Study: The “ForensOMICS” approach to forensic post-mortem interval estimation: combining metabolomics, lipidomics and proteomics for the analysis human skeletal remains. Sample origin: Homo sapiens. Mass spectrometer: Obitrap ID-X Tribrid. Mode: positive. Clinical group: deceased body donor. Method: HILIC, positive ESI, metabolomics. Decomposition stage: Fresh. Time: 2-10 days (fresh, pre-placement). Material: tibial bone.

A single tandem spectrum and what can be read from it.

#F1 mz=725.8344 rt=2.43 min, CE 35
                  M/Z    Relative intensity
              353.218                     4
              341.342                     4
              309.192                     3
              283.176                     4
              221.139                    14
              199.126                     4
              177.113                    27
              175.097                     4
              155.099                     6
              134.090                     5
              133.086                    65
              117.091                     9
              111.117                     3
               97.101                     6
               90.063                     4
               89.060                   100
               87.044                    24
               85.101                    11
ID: Unassigned. The spectrum may be mixed.
